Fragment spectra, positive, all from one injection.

dict(id=1, precursor_mz=624.5200, charge_state="1+", m_z=[81.0701, 93.0700, 95.0856, 107.0856, 127.0755, 133.1013, 137.0961, 151.1120, 239.1642, 305.2106], height=[541, 514, 807, 438, 704, 483, 452, 999, 832, 515], ann=["C6H9+", "C7H9+", "C7H11+", "C8H11+", "C7H11O2+", "", "C9H13O+", "C10H15O+", "C14H23O3+", "C19H29O3+"])
Annotation: Ion formula probably C37H70NO6+. Observed at 6.7 min.

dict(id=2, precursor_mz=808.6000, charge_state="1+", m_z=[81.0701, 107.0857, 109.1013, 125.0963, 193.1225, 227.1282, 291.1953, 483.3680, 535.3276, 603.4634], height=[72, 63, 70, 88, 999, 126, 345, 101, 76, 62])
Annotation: Fragments with one fitting formula: 109.1013 C8H13+, 107.0857 C8H11+, 81.0701 C6H9+. Observed at 6.7 min.

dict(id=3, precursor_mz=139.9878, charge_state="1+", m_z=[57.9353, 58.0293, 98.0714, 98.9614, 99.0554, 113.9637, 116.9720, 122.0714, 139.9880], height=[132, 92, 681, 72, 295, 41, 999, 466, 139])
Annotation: Reads as inorganic or metal-containing ion. This scan alone may not settle the call. Observed at 6.8 min.

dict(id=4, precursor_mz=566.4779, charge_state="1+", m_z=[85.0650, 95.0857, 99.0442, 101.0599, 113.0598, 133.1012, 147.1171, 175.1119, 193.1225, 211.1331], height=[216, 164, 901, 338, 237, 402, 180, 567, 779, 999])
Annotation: Tentative formulas, best first: C34H64NO5+ (93% of fragment height). The first would be C34H60O5 as [M+NH4]+. If C34H64NO5+: peaks explained: 211.1331 C12H19O3+, 193.1225 C12H17O2+, 175.1119 C12H15O+, 147.1171 C11H15+, 113.0598 C6H9O2+, 101.0599 C5H9O2+, 99.0442 C5H7O2+, 95.0857 C7H11+, 85.0650 C5H9O+. Observed at 6.6 min.

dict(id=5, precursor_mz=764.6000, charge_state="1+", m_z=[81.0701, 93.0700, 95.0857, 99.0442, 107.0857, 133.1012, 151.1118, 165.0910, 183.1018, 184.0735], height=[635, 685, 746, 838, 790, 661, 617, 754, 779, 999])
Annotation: Fragments with one fitting formula: 107.0857 C8H11+, 99.0442 C5H7O2+, 95.0857 C7H11+, 93.0700 C7H9+, 81.0701 C6H9+. Observed at 6.8 min.

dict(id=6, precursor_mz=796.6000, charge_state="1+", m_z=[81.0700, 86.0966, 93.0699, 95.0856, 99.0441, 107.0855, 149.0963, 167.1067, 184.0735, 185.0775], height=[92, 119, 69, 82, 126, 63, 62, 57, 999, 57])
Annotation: Fragments with one fitting formula: 149.0963 C10H13O+, 107.0855 C8H11+, 95.0856 C7H11+, 93.0699 C7H9+, 86.0966 C5H12N+, 81.0700 C6H9+. Observed at 6.7 min.

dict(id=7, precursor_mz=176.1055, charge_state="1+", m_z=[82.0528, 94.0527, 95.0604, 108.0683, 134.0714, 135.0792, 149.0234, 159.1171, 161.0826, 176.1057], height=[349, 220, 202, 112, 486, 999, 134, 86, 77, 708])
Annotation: Fragments with one fitting formula: 134.0714 C7H8N3+. Observed at 6.8 min.

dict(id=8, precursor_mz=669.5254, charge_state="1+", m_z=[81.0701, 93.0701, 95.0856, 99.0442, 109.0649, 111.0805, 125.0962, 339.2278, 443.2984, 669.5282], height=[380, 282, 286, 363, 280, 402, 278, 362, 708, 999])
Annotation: Fragments with one fitting formula: 111.0805 C7H11O+, 109.0649 C7H9O+, 99.0442 C5H7O2+, 95.0856 C7H11+, 93.0701 C7H9+, 81.0701 C6H9+. Observed at 6.6 min.

dict(id=9, precursor_mz=411.3604, charge_state="1+", m_z=[69.0702, 81.0701, 93.0700, 95.0856, 107.0492, 109.1013, 123.1168, 135.1168, 157.1014, 411.3626], height=[25, 238, 25, 48, 46, 41, 29, 26, 43, 999], ann=["C5H9+", "C6H9+", "C7H9+", "C7H11+", "C7H7O+", "C8H13+", "C9H15+", "C10H15+", "C12H13+", "C29H47O+ (precursor)"])
Annotation: Likely formula C29H46O ([M+H]+, ion C29H47O+). Class: Steroids and steroid derivatives. Observed at 6.7 min.
Structure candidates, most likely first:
  Stigmasta-3,5-dien-7-one, CCC(CCC(C)C1CCC2C3C(=O)C=C4C=CCCC4(C)C3CCC12C)C(C)C as [M+H]+: 32%
  CCC(CCC(C)C1CCC2C3C(=O)C=C4CC(O)CCC4(C)C3CCC12C)C(C)C as [M+H-H2O]+: 6%
  Stigmasta-4,6-dien-3-one, CCC(CCC(C)C1CCC2C3C=CC4=CC(=O)CCC4(C)C3CCC12C)C(C)C as [M+H]+: 4%
  other: 58%

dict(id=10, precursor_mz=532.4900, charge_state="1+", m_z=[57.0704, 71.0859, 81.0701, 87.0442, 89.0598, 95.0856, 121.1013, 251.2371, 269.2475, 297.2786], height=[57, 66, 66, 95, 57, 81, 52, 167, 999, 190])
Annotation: Fragments with one fitting formula: 95.0856 C7H11+, 89.0598 C4H9O2+, 87.0442 C4H7O2+, 81.0701 C6H9+, 71.0859 C5H11+, 57.0704 C4H9+. Observed at 6.8 min.

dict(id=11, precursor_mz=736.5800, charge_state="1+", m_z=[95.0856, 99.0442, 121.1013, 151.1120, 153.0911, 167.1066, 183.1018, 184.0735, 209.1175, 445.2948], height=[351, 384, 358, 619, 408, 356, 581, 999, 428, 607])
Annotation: Fragments with one fitting formula: 151.1120 C10H15O+, 99.0442 C5H7O2+, 95.0856 C7H11+. Observed at 6.8 min.

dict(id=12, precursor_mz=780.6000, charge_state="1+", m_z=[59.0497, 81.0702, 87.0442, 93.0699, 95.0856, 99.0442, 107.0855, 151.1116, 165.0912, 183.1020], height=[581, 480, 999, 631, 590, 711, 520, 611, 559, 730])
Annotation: Fragments with one fitting formula: 107.0855 C8H11+, 99.0442 C5H7O2+, 95.0856 C7H11+, 93.0699 C7H9+, 87.0442 C4H7O2+, 81.0702 C6H9+, 59.0497 C3H7O+. Observed at 6.8 min.

dict(id=13, precursor_mz=654.5261, charge_state="1+", m_z=[71.0496, 81.0702, 93.0701, 95.0857, 99.0442, 133.1013, 151.1120, 153.0912, 183.1018, 207.1383], height=[262, 438, 318, 385, 999, 307, 572, 272, 265, 286], ann=["C4H7O+", "C6H9+", "C7H9+", "C7H11+", "C5H7O2+", "", "C10H15O+", "C9H13O2+", "C10H15O3+", "C13H19O2+"])
Annotation: Likely formula C38H68O7 ([M+NH4]+, ion C38H72NO7+). Observed at 6.7 min.

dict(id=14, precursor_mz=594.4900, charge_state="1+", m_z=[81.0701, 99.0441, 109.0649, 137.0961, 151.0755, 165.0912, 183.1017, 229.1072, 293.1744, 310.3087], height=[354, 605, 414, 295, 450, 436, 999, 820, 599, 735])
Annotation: Fragments with one fitting formula: 109.0649 C7H9O+, 81.0701 C6H9+. Observed at 6.8 min.

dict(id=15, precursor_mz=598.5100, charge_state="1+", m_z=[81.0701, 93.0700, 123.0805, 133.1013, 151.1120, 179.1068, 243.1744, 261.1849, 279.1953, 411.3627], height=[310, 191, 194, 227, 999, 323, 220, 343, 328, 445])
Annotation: Fragments with one fitting formula: 151.1120 C10H15O+, 93.0700 C7H9+, 81.0701 C6H9+. Observed at 6.7 min.

dict(id=16, precursor_mz=634.5037, charge_state="1+", m_z=[81.0700, 95.0855, 99.0441, 107.0856, 121.1013, 133.1012, 151.0754, 179.0708, 209.1173, 267.1591], height=[476, 505, 999, 324, 305, 308, 646, 304, 530, 460], ann=["C6H9+", "C7H11+", "C5H7O2+", "C8H11+", "", "", "C9H11O2+", "C10H11O3+", "C12H17O3+", "C15H23O4+"])
Annotation: Ion formula probably C38H68NO6+. This ion alone may not settle the call. Observed at 6.8 min.

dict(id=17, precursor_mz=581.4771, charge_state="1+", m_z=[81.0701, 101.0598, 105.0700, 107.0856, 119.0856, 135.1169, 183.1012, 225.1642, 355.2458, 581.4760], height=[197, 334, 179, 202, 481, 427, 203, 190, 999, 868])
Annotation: Fragments with one fitting formula: 135.1169 C10H15+, 119.0856 C9H11+, 107.0856 C8H11+, 105.0700 C8H9+, 101.0598 C5H9O2+, 81.0701 C6H9+. Observed at 6.7 min.

dict(id=18, precursor_mz=636.5200, charge_state="1+", m_z=[119.0857, 151.1119, 165.0912, 167.1068, 183.1017, 195.1017, 209.1175, 267.1588, 277.1798, 295.1901], height=[348, 530, 341, 607, 965, 999, 619, 390, 438, 380], ann=["C9H11+", "C10H15O+", "C10H13O2+", "C10H15O2+", "C10H15O3+", "C11H15O3+", "C12H17O3+", "C15H23O4+", "C17H25O3+", "C17H27O4+"])
Annotation: Ion formula probably C38H70NO6+. This ion alone may not settle the call. Observed at 6.8 min.

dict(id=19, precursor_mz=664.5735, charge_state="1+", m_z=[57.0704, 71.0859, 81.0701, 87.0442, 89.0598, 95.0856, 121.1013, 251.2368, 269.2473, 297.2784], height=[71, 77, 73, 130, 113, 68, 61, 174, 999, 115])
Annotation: Fragments with one fitting formula: 95.0856 C7H11+, 89.0598 C4H9O2+, 87.0442 C4H7O2+, 81.0701 C6H9+, 71.0859 C5H11+, 57.0704 C4H9+. Tentative formulas, best first: C37H78NO8+ (96% of fragment height). Observed at 6.6 min.

dict(id=20, precursor_mz=351.3619, charge_state="1+", m_z=[57.0704, 69.0703, 71.0495, 71.0860, 81.0701, 83.0857, 95.0856, 97.1013, 109.1013, 351.3626], height=[193, 112, 218, 140, 169, 102, 184, 110, 103, 999], ann=["C4H9+", "C5H9+", "C4H7O+", "C5H11+", "C6H9+", "C6H11+", "C7H11+", "C7H13+", "C8H13+", "C24H47O+ (precursor)"])
Annotation: Ion formula probably C24H47O+. Observed at 6.6 min.
Structure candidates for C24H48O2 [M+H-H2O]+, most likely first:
  CCCCCCCCCCCCCCCCCCCCC(=O)CCCO (in silico): 8%
  CCCCCCCCCCCCCCCCCCC(O)CC(=O)CCC (in silico): 3%
  other: 89%

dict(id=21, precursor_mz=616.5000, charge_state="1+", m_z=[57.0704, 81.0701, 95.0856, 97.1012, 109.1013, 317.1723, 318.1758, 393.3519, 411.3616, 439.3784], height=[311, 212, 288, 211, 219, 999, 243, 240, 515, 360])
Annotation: Fragments with one fitting formula: 109.1013 C8H13+, 97.1012 C7H13+, 95.0856 C7H11+, 81.0701 C6H9+, 57.0704 C4H9+. Observed at 6.8 min.

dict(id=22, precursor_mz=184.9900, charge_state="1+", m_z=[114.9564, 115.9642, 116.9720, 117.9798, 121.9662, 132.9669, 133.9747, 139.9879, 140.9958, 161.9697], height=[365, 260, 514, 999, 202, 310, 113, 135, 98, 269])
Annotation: Reads as inorganic or metal-containing ion. Observed at 6.7 min.

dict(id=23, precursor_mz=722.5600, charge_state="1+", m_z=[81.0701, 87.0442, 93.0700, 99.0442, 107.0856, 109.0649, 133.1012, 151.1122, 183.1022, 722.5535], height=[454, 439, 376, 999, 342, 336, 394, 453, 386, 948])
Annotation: Fragments with one fitting formula: 151.1122 C10H15O+, 109.0649 C7H9O+, 107.0856 C8H11+, 99.0442 C5H7O2+, 93.0700 C7H9+, 87.0442 C4H7O2+, 81.0701 C6H9+. Tentative formulas, best first: C42H76NO8+ (100% of fragment height). Observed at 6.7 min.

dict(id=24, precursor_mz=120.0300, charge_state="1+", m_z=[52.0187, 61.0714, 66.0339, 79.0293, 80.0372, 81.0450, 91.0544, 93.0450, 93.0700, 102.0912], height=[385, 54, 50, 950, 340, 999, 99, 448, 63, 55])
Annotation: Fragments with one fitting formula: 81.0450 C4H5N2+, 52.0187 C3H2N+. Observed at 6.8 min.

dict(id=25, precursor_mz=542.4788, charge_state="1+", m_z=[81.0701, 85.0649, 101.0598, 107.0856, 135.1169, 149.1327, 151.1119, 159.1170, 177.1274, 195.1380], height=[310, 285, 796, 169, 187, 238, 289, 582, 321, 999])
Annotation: Tentative formulas, best first: C32H64NO5+ (100% of fragment height). The first would be C32H60O5 as [M+NH4]+. If C32H64NO5+: fragments: 195.1380 C12H19O2+, 177.1274 C12H17O+, 159.1170 C12H15+, 151.1119 C10H15O+, 149.1327 C11H17+, 135.1169 C10H15+, 107.0856 C8H11+, 101.0598 C5H9O2+, 85.0649 C5H9O+, 81.0701 C6H9+. Observed at 6.8 min.

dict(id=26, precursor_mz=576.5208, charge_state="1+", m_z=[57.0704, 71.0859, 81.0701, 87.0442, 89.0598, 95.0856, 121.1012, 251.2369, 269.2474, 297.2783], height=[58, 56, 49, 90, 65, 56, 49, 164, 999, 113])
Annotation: Tentative formulas, best first: C33H70NO6+ (96% of fragment height). The first would be C33H66O6 as [M+NH4]+. If C33H70NO6+: main product ions: 297.2783 C19H37O2+, 269.2474 C17H33O2+, 251.2369 C17H31O+, 95.0856 C7H11+, 87.0442 C4H7O2+, 81.0701 C6H9+, 71.0859 C5H11+, 57.0704 C4H9+. Observed at 6.7 min.

dict(id=27, precursor_mz=508.4359, charge_state="1+", m_z=[55.0548, 99.0442, 105.0700, 111.0442, 119.0857, 133.1013, 147.1170, 157.1015, 175.1120, 193.1226], height=[169, 999, 334, 219, 203, 798, 322, 210, 534, 578], ann=["C4H7+", "C5H7O2+", "C8H9+", "C6H7O2+", "C9H11+", "", "C11H15+", "C12H13+", "C12H15O+", "C12H17O2+"])
Annotation: Ion formula probably C31H58NO4+. This scan alone may not settle the call. Observed at 6.7 min.

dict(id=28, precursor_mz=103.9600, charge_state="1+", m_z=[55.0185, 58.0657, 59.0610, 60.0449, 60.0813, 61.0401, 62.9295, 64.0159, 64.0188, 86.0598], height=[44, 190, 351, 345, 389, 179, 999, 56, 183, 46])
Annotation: Not annotated. Observed at 6.6 min.

dict(id=29, precursor_mz=678.5289, charge_state="1+", m_z=[81.0702, 93.0700, 99.0442, 119.0857, 133.1014, 145.1015, 151.1120, 153.0913, 183.1019, 361.2382], height=[345, 349, 512, 365, 353, 463, 433, 349, 562, 999], ann=["C6H9+", "C7H9+", "C5H7O2+", "C9H11+", "", "C11H13+", "C10H15O+", "C9H13O2+", "C10H15O3+", "C22H33O4+"])
Annotation: Likely formula C40H68O7 ([M+NH4]+, ion C40H72NO7+). Observed at 6.7 min.

dict(id=30, precursor_mz=580.4900, charge_state="1+", m_z=[81.0701, 95.0856, 101.0598, 105.0700, 107.0856, 119.0856, 135.1169, 169.1013, 183.1017, 225.1641], height=[403, 336, 639, 405, 396, 999, 832, 354, 419, 459], ann=["C6H9+", "C7H11+", "C5H9O2+", "C8H9+", "C8H11+", "C9H11+", "C10H15+", "C13H13+", "C10H15O3+", "C17H21+"])
Annotation: Ion formula probably C33H67NNaO5+. This ion alone may not settle the call. Observed at 6.7 min.

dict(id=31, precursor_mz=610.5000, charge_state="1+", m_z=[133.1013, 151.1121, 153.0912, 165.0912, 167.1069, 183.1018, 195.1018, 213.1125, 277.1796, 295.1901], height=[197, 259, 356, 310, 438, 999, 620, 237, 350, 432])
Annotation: Fragments with one fitting formula: 151.1121 C10H15O+. Observed at 6.8 min.

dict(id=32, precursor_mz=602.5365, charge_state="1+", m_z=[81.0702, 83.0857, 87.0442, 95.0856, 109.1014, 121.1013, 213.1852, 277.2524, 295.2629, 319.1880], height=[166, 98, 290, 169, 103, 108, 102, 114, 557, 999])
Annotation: Fragments with one fitting formula: 109.1014 C8H13+, 95.0856 C7H11+, 87.0442 C4H7O2+, 83.0857 C6H11+, 81.0702 C6H9+. Observed at 6.8 min.

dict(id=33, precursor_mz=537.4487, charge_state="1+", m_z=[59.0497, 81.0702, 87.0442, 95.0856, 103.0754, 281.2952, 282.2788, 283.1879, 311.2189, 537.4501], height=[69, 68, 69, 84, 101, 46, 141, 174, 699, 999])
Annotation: Fragments with one fitting formula: 103.0754 C5H11O2+, 95.0856 C7H11+, 87.0442 C4H7O2+, 81.0702 C6H9+, 59.0497 C3H7O+. Tentative formulas, best first: C31H62NaO5+ (85% of fragment height). Observed at 6.8 min.

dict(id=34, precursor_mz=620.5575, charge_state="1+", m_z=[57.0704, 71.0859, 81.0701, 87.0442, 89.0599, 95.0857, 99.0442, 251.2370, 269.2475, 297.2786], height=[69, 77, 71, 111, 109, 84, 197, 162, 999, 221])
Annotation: Fragments with one fitting formula: 99.0442 C5H7O2+, 95.0857 C7H11+, 89.0599 C4H9O2+, 87.0442 C4H7O2+, 81.0701 C6H9+, 71.0859 C5H11+, 57.0704 C4H9+. Observed at 6.7 min.

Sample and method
Organism: Homo sapiens
Instrument: Q Exactive
Method: C18 positive ESI, Q Exactive
Clinical group: healthy
Material: vagina
Extract: ethanol-water (9:1)
Title: Amerindians UrbanizationGradient
MassIVE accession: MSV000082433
